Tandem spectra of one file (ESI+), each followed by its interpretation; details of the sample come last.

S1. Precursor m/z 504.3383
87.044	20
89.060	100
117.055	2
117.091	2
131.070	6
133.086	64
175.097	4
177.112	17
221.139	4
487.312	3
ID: Tentatively OCCOCCOCCOCCOCCCCOCCOCCOCCOCCOCCO or a related isomer (C22H46O11, [M+NH4]+). Class: Organooxygen compounds. Retention 4.9 min.
Chance of each structure for C22H46O11 [M+NH4]+: 30% CCOCCOCCOCCOCCOCCOCCOCCOCCOCCOCCO; 3% OCCOCCOCCOCCOCCCCOCCOCCOCCOCCOCCO; 67% none of these
Fragment ions: m/z 177.112 C8H17O4+; m/z 175.097 C8H15O4+; m/z 131.070 C6H11O3+; m/z 89.060 C4H9O2+; m/z 87.044 C4H7O2+

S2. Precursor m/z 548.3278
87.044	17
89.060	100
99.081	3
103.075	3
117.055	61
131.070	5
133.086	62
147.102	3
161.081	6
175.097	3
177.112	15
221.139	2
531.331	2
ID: [M+NH4]+ of C23H46O13, probably COC(=O)COCCOCCOCCOCCOCCOCCOCCOCCOCCOCCO. Class: Carboxylic acids and derivatives. Retention 5.0 min.
Chance of each structure for C23H46O13 [M+NH4]+: 72% COC(=O)COCCOCCOCCOCCOCCOCCOCCOCCOCCOCCO; 4% O=C(O)CCOCCOCCOCCOCCOCCOCCOCCOCCOCCOCCO; 24% none of these
Fragment ions: m/z 177.112 C8H17O4+ (*CCOCCOCCOCCO); m/z 161.081 C7H13O4+; m/z 131.070 C6H11O3+; m/z 117.055 C5H9O3+; m/z 89.060 C4H9O2+ (*CCOCCO); m/z 87.044 C4H7O2+

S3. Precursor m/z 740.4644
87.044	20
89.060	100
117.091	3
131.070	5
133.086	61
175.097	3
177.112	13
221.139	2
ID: [M+NH4]+ of C32H66O17, probably HO-PEG16-OH, OCCOCCOCCOCCOCCOCCOCCOCCOCCOCCOCCOCCOCCOCCOCCOCCO. Class: Organooxygen compounds. Retention 5.0 min.
Chance of each structure for C32H66O17 [M+NH4]+: 84% HO-PEG16-OH, OCCOCCOCCOCCOCCOCCOCCOCCOCCOCCOCCOCCOCCOCCOCCOCCO; 16% none of these
Fragment ions: m/z 177.112 C8H17O4+ (*CCOCCOCCOCCO); m/z 131.070 C6H11O3+; m/z 89.060 C4H9O2+ (*CCOCCO); m/z 87.044 C4H7O2+

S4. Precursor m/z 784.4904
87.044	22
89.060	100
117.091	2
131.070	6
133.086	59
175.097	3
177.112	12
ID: [M+NH4]+ of C34H70O18, probably HO-PEG17-OH, OCCOCCOCCOCCOCCOCCOCCOCCOCCOCCOCCOCCOCCOCCOCCOCCOCCO. Class: Organooxygen compounds. Retention 5.1 min.
Chance of each structure for C34H70O18 [M+NH4]+: 87% HO-PEG17-OH, OCCOCCOCCOCCOCCOCCOCCOCCOCCOCCOCCOCCOCCOCCOCCOCCOCCO; 13% none of these
Fragment ions: m/z 177.112 C8H17O4+ (*CCOCCOCCOCCO); m/z 131.070 C6H11O3+; m/z 89.060 C4H9O2+ (*CCOCCO); m/z 87.044 C4H7O2+

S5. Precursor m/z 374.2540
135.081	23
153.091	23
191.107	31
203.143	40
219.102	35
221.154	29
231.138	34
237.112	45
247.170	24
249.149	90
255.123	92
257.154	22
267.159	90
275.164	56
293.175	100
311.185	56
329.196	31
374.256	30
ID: Reads as calcium adduct ion (CaC14H39N4O3Na+). Retention 5.1 min.

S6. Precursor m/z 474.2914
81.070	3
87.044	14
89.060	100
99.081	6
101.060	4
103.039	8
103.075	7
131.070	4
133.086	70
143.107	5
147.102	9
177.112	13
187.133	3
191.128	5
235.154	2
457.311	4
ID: C20H44NO11+; most likely C20H40O11 as [M+NH4]+. No structure assigned. Retention 5.1 min.
Chance of each structure for C20H40O11 [M+NH4]+: 7% O=C(O)CCCOCCOCCOCCOCCOCCOCCOCCOCCO (in silico); 6% COC(=O)CCOCCOCCOCCOCCOCCOCCOCCOCCO; 87% none of these
Fragment ions: m/z 191.128 C9H19O4+; m/z 177.112 C8H17O4+; m/z 147.102 C7H15O3+; m/z 143.107 C8H15O2+; m/z 131.070 C6H11O3+; m/z 103.075 C5H11O2+; m/z 103.039 C4H7O3+; m/z 101.060 C5H9O2+; m/z 99.081 C6H11O+; m/z 89.060 C4H9O2+; m/z 87.044 C4H7O2+

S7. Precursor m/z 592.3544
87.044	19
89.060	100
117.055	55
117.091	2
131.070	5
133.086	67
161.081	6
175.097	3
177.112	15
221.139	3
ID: [M+NH4]+ of C25H50O14, probably COC(=O)COCCOCCOCCOCCOCCOCCOCCOCCOCCOCCOCCO. Class: Carboxylic acids and derivatives. Retention 5.2 min.
Chance of each structure for C25H50O14 [M+NH4]+: 73% COC(=O)COCCOCCOCCOCCOCCOCCOCCOCCOCCOCCOCCO; 27% none of these
Fragment ions: m/z 177.112 C8H17O4+ (*CCOCCOCCOCCO); m/z 161.081 C7H13O4+; m/z 131.070 C6H11O3+; m/z 117.055 C5H9O3+; m/z 89.060 C4H9O2+ (*CCOCCO); m/z 87.044 C4H7O2+

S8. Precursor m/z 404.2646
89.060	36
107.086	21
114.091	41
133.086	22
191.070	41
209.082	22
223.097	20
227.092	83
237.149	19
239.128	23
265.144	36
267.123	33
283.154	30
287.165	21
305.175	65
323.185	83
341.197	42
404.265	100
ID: By mass alone: 114.091 C6H12NO+, 107.086 C8H11+, 89.060 C4H9O2+. Possible markers: 89.060 (polyethylene glycol unit). Tentative formulas, best first: C20H38NO7+ (61% of fragment height). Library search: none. Retention 5.2 min.

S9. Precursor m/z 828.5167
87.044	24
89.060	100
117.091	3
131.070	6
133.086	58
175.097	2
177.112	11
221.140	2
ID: [M+NH4]+ of C36H74O19, probably OCCOCCOCCOCCOCCOCCOCCOCCOCCOCCOCCOCCOCCOCCOCCOCCOCCOCCO. Class: Organooxygen compounds. Retention 5.3 min.
Chance of each structure for C36H74O19 [M+NH4]+: 70% OCCOCCOCCOCCOCCOCCOCCOCCOCCOCCOCCOCCOCCOCCOCCOCCOCCOCCO; 30% none of these
Fragment ions: m/z 177.112 C8H17O4+ (*CCOCCOCCOCCO); m/z 131.070 C6H11O3+; m/z 89.060 C4H9O2+ (*CCOCCO); m/z 87.044 C4H7O2+

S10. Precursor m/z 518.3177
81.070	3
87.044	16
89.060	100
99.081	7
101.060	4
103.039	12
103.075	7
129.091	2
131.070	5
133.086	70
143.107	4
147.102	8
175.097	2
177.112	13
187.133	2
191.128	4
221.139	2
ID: C22H48NO12+; most likely C22H44O12 as [M+NH4]+. No structure assigned. Retention 5.3 min.
Chance of each structure: 23% COC(=O)CCOCCOCCOCCOCCOCCOCCOCCOCCOCCO as [M+NH4]+; 22% NOCCOCCOCCOCCOCCOCCOCCOCCOCCOCCOCCO as [M+H]+; 55% none of these
Fragment ions: m/z 177.112 C8H17O4+; m/z 147.102 C7H15O3+; m/z 143.107 C8H15O2+; m/z 131.070 C6H11O3+; m/z 103.075 C5H11O2+; m/z 103.039 C4H7O3+; m/z 99.081 C6H11O+; m/z 89.060 C4H9O2+; m/z 87.044 C4H7O2+

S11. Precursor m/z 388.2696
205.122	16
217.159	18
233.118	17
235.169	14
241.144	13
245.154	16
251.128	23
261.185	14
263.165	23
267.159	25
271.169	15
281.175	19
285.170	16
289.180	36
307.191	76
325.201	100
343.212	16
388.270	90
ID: Ion formula probably C20H38NO6+. Retention 5.4 min.
Fragment ions: m/z 388.270 precursor; m/z 343.212 C18H31O6+; m/z 325.201 C18H29O5+; m/z 307.191 C18H27O4+; m/z 289.180 C18H25O3+; m/z 285.170 C15H25O5+; m/z 271.169 C18H23O2+; m/z 261.185 C17H25O2+; m/z 241.144 C13H21O4+; m/z 205.122 C13H17O2+

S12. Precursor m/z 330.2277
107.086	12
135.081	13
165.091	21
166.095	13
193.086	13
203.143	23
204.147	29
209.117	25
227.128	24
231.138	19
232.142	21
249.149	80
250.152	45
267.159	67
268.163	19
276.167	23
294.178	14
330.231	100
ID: By mass alone: 107.086 C8H11+. No confident formula. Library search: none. Retention 5.5 min.

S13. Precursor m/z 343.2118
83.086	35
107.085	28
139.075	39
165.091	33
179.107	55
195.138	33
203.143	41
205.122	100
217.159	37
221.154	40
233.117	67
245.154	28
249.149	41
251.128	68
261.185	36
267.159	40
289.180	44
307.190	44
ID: C18H31O6+; most likely C18H30O6 as [M+H]+. No structure assigned. Retention 5.7 min.
Fragment ions: m/z 307.190 C18H27O4+; m/z 289.180 C18H25O3+; m/z 267.159 C15H23O4+; m/z 261.185 C17H25O2+; m/z 249.149 C15H21O3+; m/z 245.154 C16H21O2+; m/z 221.154 C14H21O2+; m/z 217.159 C15H21O+; m/z 195.138 C12H19O2+; m/z 179.107 C11H15O2+; m/z 165.091 C10H13O2+; m/z 139.075 C8H11O2+; m/z 107.085 C8H11+; m/z 83.086 C6H11+

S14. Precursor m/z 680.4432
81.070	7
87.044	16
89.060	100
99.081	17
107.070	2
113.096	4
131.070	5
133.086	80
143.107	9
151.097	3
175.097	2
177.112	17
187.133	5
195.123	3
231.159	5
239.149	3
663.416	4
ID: Tentatively OCCOCCOCCOCCOCCOCCOCCCCOCCOCCOCCOCCOCCOCCOCCO or a related isomer (C30H62O15, [M+NH4]+). Class: Organooxygen compounds. Retention 5.7 min.
Chance of each structure for C30H62O15 [M+NH4]+: 30% CCOCCOCCOCCOCCOCCOCCOCCOCCOCCOCCOCCOCCOCCOCCO; 17% OCCOCCOCCOCCOCCOCCOCCCCOCCOCCOCCOCCOCCOCCOCCO; 53% none of these
Fragment ions: m/z 231.159 C12H23O4+; m/z 187.133 C10H19O3+; m/z 177.112 C8H17O4+; m/z 143.107 C8H15O2+; m/z 131.070 C6H11O3+; m/z 113.096 C7H13O+; m/z 99.081 C6H11O+; m/z 89.060 C4H9O2+; m/z 87.044 C4H7O2+; m/z 81.070 C6H9+

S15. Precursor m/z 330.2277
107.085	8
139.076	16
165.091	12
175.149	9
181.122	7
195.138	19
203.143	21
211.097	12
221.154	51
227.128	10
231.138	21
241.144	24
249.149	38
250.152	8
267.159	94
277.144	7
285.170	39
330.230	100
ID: Mass differences fit C2H7N to 285.170. Tentative formulas, best first: C17H32NO5+ (86% of fragment height). If C17H32NO5+: fragments: 285.170 C15H25O5+, 267.159 C15H23O4+, 249.149 C15H21O3+, 241.144 C13H21O4+, 231.138 C15H19O2+, 227.128 C12H19O4+, 221.154 C14H21O2+, 203.143 C14H19O+, 195.138 C12H19O2+, 181.122 C11H17O2+, 175.149 C13H19+, 165.091 C10H13O2+, 139.076 C8H11O2+, 107.085 C8H11+. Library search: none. Retention 5.8 min.

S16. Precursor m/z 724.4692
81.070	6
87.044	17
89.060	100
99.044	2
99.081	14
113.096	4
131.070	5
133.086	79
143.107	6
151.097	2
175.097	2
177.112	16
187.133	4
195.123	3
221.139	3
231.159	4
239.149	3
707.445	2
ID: Ion formula probably C32H70NO16+. Retention 5.9 min.
Chance of each structure for C32H66O16 [M+NH4]+: 11% OCCOCCOCCOCCOCCOCCOCCOCCCCOCCOCCOCCOCCOCCOCCOCCO (in silico); 4% CCOCCOCCOCCOCCOCCOCCOCCOCCOCCOCCOCCOCCOCCOCCOCCO; 85% none of these
Fragment ions: m/z 231.159 C12H23O4+; m/z 177.112 C8H17O4+; m/z 143.107 C8H15O2+; m/z 131.070 C6H11O3+; m/z 99.081 C6H11O+; m/z 89.060 C4H9O2+; m/z 87.044 C4H7O2+; m/z 81.070 C6H9+

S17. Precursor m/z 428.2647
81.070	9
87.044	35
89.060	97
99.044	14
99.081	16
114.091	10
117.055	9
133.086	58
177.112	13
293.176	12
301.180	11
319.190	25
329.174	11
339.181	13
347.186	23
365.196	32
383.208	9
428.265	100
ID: C22H38NO7+; most likely C22H34O7 as [M+NH4]+. No structure assigned. Retention 6.1 min.
Fragment ions: m/z 428.265 precursor; m/z 383.208 C20H31O7+; m/z 365.196 C20H29O6+; m/z 347.186 C20H27O5+; m/z 339.181 C18H27O6+; m/z 329.174 C20H25O4+; m/z 319.190 C19H27O4+; m/z 301.180 C19H25O3+; m/z 293.176 C17H25O4+; m/z 177.112 C8H17O4+; m/z 117.055 C5H9O3+; m/z 99.081 C6H11O+; m/z 99.044 C5H7O2+; m/z 89.060 C4H9O2+; m/z 87.044 C4H7O2+; m/z 81.070 C6H9+

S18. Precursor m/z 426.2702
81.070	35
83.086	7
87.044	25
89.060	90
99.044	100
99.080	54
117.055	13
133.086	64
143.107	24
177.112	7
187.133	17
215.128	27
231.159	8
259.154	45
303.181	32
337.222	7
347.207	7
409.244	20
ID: C19H40NO9+; most likely C19H36O9 as [M+NH4]+. No structure assigned. Retention 6.3 min.
Fragment ions: m/z 409.244 C19H37O9+; m/z 347.207 C17H31O7+; m/z 337.222 C16H33O7+; m/z 231.159 C12H23O4+; m/z 215.128 C11H19O4+; m/z 187.133 C10H19O3+; m/z 177.112 C8H17O4+; m/z 143.107 C8H15O2+; m/z 117.055 C5H9O3+; m/z 99.080 C6H11O+; m/z 99.044 C5H7O2+; m/z 89.060 C4H9O2+; m/z 87.044 C4H7O2+; m/z 83.086 C6H11+; m/z 81.070 C6H9+

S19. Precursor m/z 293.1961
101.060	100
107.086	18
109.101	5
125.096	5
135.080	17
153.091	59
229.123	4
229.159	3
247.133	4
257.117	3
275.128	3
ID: C14H29O6+; most likely C14H28O6 as [M+H]+. No structure assigned. This scan alone may not settle the call. Retention 6.3 min.
Fragment ions: m/z 153.091 C9H13O2+; m/z 135.080 C9H11O+; m/z 125.096 C8H13O+; m/z 109.101 C8H13+; m/z 107.086 C8H11+; m/z 101.060 C5H9O2+

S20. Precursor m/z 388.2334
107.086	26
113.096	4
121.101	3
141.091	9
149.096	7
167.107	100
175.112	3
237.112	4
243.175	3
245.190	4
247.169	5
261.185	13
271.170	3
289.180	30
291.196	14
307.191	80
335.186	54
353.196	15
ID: C19H34NO7+; most likely C19H30O7 as [M+NH4]+. No structure assigned. Retention 6.3 min.
Fragment ions: m/z 353.196 C19H29O6+; m/z 335.186 C19H27O5+; m/z 307.191 C18H27O4+; m/z 291.196 C18H27O3+; m/z 289.180 C18H25O3+; m/z 261.185 C17H25O2+; m/z 247.169 C16H23O2+; m/z 245.190 C17H25O+; m/z 167.107 C10H15O2+; m/z 149.096 C10H13O+; m/z 141.091 C8H13O2+; m/z 113.096 C7H13O+; m/z 107.086 C8H11+

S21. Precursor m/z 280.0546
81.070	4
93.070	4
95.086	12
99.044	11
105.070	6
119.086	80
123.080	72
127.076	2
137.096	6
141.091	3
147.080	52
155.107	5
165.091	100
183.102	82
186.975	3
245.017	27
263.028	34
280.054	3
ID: C10H19BrNO3+; most likely C10H15BrO3 as [M+NH4]+. No structure assigned. Retention 6.5 min.
Fragment ions: m/z 280.054 precursor; m/z 263.028 C10H16BrO3+; m/z 245.017 C10H14BrO2+; m/z 155.107 C9H15O2+; m/z 147.080 C10H11O+; m/z 137.096 C9H13O+; m/z 123.080 C8H11O+; m/z 119.086 C9H11+; m/z 105.070 C8H9+; m/z 99.044 C5H7O2+; m/z 95.086 C7H11+; m/z 81.070 C6H9+

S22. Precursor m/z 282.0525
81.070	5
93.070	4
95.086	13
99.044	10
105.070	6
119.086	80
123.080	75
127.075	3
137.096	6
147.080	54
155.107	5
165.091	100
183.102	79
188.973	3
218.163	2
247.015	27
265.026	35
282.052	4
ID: Mass differences fit NH3 to 265.026, H2O + NH3 to 247.015. By mass alone: 123.080 C8H11O+, 119.086 C9H11+, 105.070 C8H9+, 99.044 C5H7O2+, 95.086 C7H11+. No confident formula. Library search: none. Retention 6.5 min.

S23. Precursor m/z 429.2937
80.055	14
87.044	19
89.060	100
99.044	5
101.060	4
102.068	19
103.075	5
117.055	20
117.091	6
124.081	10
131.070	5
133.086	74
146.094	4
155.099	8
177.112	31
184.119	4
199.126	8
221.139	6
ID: By mass alone: 131.070 C6H11O3+, 117.091 C6H13O2+, 117.055 C5H9O3+, 89.060 C4H9O2+, 87.044 C4H7O2+. Possible markers: 89.060 (polyethylene glycol unit). No confident formula. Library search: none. Retention 6.5 min.

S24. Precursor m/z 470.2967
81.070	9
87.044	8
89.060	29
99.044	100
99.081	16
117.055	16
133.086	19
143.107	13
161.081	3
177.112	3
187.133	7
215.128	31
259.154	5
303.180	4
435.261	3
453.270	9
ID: C21H44NO10+; most likely C21H40O10 as [M+NH4]+. No structure assigned. Retention 6.5 min.
Fragment ions: m/z 453.270 C21H41O10+; m/z 215.128 C11H19O4+; m/z 187.133 C10H19O3+; m/z 143.107 C8H15O2+; m/z 117.055 C5H9O3+; m/z 99.081 C6H11O+; m/z 99.044 C5H7O2+; m/z 89.060 C4H9O2+; m/z 87.044 C4H7O2+; m/z 81.070 C6H9+

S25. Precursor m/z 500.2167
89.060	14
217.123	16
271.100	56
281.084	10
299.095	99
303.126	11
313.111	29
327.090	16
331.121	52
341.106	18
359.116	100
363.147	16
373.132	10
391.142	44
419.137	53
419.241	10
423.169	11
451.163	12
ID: By mass alone: 89.060 C4H9O2+. No confident formula. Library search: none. Retention 6.6 min.

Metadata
Source given for the study: environmental samples
MS platform: Q Exactive
Preparation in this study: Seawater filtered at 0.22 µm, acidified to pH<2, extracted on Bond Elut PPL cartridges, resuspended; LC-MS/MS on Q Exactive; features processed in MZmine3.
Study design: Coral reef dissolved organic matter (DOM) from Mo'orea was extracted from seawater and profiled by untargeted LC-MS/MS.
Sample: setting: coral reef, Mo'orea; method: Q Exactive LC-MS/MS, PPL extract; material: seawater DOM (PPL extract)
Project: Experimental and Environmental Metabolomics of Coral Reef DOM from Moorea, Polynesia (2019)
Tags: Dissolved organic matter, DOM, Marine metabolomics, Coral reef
